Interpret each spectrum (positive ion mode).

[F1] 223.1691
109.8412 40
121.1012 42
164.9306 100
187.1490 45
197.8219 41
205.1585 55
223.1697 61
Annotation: Neutral losses: H2O to 205.1585, 2 H2O to 187.1490. Main product ions: 187.1490 C14H19+, 121.1012 C9H13+. Best ion formula, uncertain: C14H23O2+. The spectrum may be mixed. Elutes at 0.7 min. CE 25.

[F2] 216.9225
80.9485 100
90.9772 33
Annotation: Probably not a sample metabolite as such: salt cluster ion, C2H2O4ClNa4+. Estimated probability 0.97. The spectrum may be mixed. Elutes at 0.7 min. CE 25.

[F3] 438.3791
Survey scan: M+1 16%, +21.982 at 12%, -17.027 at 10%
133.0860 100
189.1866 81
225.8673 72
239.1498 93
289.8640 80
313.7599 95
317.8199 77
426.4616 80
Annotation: Fragment formulas: 239.1498 C10H23O6+, 189.1866 C11H25O2+. Best ion formula, uncertain: C23H52NO6+. Elutes at 0.7 min. CE 25.

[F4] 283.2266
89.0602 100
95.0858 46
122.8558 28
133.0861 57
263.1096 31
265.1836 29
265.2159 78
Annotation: Best ion formula, uncertain: C17H31O3+. This scan alone may not settle the call. Estimated probability 0.86. The spectrum may be mixed. Elutes at 0.7 min. CE 25.

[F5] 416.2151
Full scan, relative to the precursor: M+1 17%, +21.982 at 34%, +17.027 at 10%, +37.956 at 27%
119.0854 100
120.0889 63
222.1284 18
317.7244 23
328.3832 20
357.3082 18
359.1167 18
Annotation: Ion formula C24H31O6+; adduct and structure open. What was isolated is the M+1 isotope of that ion. Elutes at 0.7 min. CE 25.

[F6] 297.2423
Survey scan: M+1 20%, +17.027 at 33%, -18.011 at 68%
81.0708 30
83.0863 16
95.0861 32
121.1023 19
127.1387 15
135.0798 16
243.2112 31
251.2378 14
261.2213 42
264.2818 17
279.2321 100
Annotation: Neutral losses: H2O to 279.2321, 2 H2O to 261.2213, CH2O2 to 251.2378, 3 H2O to 243.2112. Peaks explained: 243.2112 C18H27+, 95.0861 C7H11+, 81.0708 C6H9+. Ion formula C18H33O3+; adduct and structure open. Elutes at 0.7 min. CE 25.

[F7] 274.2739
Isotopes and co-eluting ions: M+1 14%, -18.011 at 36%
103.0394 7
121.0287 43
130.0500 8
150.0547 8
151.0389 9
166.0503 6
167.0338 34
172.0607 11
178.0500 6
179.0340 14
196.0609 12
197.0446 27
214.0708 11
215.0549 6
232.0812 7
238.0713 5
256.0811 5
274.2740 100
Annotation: Best ion formula, uncertain: C16H36NO2+. This scan alone may not settle the call. Elutes at 0.7 min. CE 25.

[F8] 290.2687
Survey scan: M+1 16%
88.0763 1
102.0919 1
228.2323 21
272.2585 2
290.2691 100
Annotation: Fragments: 228.2323 C14H30NO+, 102.0919 C5H12NO+, 88.0763 C4H10NO+. Ion C16H36NO3+, likely [M+H]+ of C16H35NO3; structure open. Estimated probability 0.81. Elutes at 0.9 min. CE 25.
Structure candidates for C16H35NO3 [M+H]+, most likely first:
  23% N,N-bis(2-hydroxyethyl)dodecan-1-amine oxide, CCCCCCCCCCCC[N+]([O-])(CCO)CCO
  21% 2-[decyl-[2-(2-hydroxyethoxy)ethyl]amino]ethanol, CCCCCCCCCCN(CCO)CCOCCO
  5% 1-[bis(2-hydroxyethyl)amino]dodecan-2-ol, CCCCCCCCCCC(O)CN(CCO)CCO
  51% other

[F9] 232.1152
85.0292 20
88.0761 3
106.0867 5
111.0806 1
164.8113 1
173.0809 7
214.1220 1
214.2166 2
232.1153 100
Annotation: Tentatively bis-tris, OCCN(CCO)C(CO)(CO)CO (C8H19NO5, [M+Na]+). Likely class: Organonitrogen compounds. Another ion of the same compound would help confirm this. Estimated probability 0.60. The spectrum may be mixed. Elutes at 0.9 min. CE 25.

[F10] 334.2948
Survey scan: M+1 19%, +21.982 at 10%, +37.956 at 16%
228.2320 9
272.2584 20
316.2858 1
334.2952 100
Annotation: Ion formula C18H40NO4+; adduct and structure open. Elutes at 0.9 min. CE 25.

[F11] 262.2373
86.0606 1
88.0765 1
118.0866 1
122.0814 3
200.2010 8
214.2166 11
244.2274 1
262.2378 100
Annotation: Neutral losses: H2O to 244.2274. Tentatively 2-[2-(2-hydroxyethoxy)ethyl-octylamino]ethanol, CCCCCCCCN(CCO)CCOCCO (C14H31NO3, [M+H]+). This scan alone may not settle the call. Estimated probability 0.59. Elutes at 1.0 min. CE 25.
Structure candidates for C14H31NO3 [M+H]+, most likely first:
  59% 2-[2-(2-hydroxyethoxy)ethyl-octylamino]ethanol, CCCCCCCCN(CCO)CCOCCO
  41% other

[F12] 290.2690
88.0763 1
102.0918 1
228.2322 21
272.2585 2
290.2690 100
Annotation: Fragment formulas: 228.2322 C14H30NO+, 88.0763 C4H10NO+. Ion C16H36NO3+, likely [M+H]+ of C16H35NO3; structure open. Estimated probability 0.81. Elutes at 1.0 min. CE 25.
Structure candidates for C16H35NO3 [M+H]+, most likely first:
  23% N,N-bis(2-hydroxyethyl)dodecan-1-amine oxide, CCCCCCCCCCCC[N+]([O-])(CCO)CCO
  21% 2-[decyl-[2-(2-hydroxyethoxy)ethyl]amino]ethanol, CCCCCCCCCCN(CCO)CCOCCO
  5% 1-[bis(2-hydroxyethyl)amino]dodecan-2-ol, CCCCCCCCCCC(O)CN(CCO)CCO
  51% other

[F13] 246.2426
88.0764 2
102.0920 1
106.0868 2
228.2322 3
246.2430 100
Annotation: Neutral losses: H2O to 228.2322. Ion formula C14H32NO2+; adduct and structure open. Estimated probability 1.00. Elutes at 1.0 min. CE 25.

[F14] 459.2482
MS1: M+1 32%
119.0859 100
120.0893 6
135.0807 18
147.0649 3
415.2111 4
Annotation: Fragments with one fitting formula: 135.0807 C9H11O+, 119.0859 C9H11+. Elutes at 1.1 min. CE 25.

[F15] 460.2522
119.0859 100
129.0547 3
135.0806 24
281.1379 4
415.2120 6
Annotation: Fragments with one fitting formula: 135.0806 C9H11O+, 119.0859 C9H11+. Formula candidates: C26H38NO4S+ 0.49; C20H39NNaO9+ 0.42. The spectrum may be mixed. Elutes at 1.1 min. CE 25.

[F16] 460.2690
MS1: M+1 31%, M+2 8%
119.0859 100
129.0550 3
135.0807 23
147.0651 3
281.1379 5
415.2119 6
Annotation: Fragments with one fitting formula: 135.0807 C9H11O+, 119.0859 C9H11+. Elutes at 1.1 min. CE 25.

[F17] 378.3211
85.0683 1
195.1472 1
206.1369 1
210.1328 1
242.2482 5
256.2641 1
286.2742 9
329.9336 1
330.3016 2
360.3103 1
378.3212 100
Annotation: Ion formula C20H44NO5+; adduct and structure open. This scan alone may not settle the call. Elutes at 1.1 min. CE 25.

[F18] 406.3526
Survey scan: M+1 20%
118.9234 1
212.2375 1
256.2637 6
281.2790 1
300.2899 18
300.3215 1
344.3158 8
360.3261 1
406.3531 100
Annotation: Peaks explained: 256.2637 C16H34NO+, 212.2375 C14H30N+. Ion formula C22H48NO5+; adduct and structure open. Elutes at 1.1 min. CE 25.

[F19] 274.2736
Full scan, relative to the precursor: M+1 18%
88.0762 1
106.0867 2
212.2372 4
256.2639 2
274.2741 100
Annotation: Neutral losses: H2O to 256.2639. Fragment formulas: 256.2639 C16H34NO+, 106.0867 C4H12NO2+, 88.0762 C4H10NO+. Ion C16H36NO2+, likely [M+H]+ of C16H35NO2; structure open. Estimated probability 0.77. Elutes at 1.1 min. CE 25.
Structure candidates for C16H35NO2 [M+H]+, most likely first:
  34% Lauryldiethanolamine, CCCCCCCCCCCCN(CCO)CCO
  66% other

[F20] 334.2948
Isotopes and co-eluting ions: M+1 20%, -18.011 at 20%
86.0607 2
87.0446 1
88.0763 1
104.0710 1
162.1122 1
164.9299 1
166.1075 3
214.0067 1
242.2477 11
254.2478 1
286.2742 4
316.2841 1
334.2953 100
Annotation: Fragments: 166.1075 C6H16NO4+, 86.0607 C4H8NO+. Ion C18H40NO4+, likely [M+H]+ of C18H39NO4; structure open. Elutes at 1.2 min. CE 25.

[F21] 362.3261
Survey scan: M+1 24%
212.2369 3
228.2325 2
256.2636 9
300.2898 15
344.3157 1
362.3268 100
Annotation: Ion C20H44NO4+, likely [M+H]+ of C20H43NO4; structure open. Elutes at 1.2 min. CE 25.

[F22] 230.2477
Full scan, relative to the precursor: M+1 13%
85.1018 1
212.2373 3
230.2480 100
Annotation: Neutral losses: H2O to 212.2373. Ion formula C14H32NO+; adduct and structure open. This scan alone may not settle the call. Estimated probability 0.96. Elutes at 1.2 min. CE 25.
Structure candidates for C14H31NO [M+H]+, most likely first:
  22% 14-aminotetradecan-1-ol, NCCCCCCCCCCCCCCO
  8% 12-(dimethylamino)dodecan-6-ol, CCCCCC(O)CCCCCCN(C)C
  70% other

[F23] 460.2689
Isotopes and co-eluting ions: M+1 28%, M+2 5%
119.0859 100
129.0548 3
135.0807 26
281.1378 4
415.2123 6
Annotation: Fragments with one fitting formula: 135.0807 C9H11O+, 119.0859 C9H11+. Formula candidates: C26H38NO6+ 0.79. Elutes at 1.2 min. CE 25.

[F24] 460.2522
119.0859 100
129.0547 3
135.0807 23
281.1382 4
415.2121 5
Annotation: Fragments with one fitting formula: 135.0807 C9H11O+, 119.0859 C9H11+. Formula candidates: C20H39NNaO9+ 0.49. The spectrum may be mixed. Elutes at 1.2 min. CE 25.

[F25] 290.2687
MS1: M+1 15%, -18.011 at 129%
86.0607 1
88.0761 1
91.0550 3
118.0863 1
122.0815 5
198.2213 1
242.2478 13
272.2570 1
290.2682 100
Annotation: Fragments with one fitting formula: 122.0815 C4H12NO3+, 118.0863 C5H12NO2+, 88.0761 C4H10NO+. Elutes at 1.2 min. CE 25.

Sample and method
Instrument: Thermo Q Exactive Orbitrap
Run type: pooled QC
Method: positive ion mode
This injection: sample source: Renal cancer cells (RCC4) Factor Value[Ion; material: Renal cancer cells (RCC4); chromatography: Reversed phase; ACQUITY UPLC CSH C18 (150 x 2.1mm,1.7um)
Title: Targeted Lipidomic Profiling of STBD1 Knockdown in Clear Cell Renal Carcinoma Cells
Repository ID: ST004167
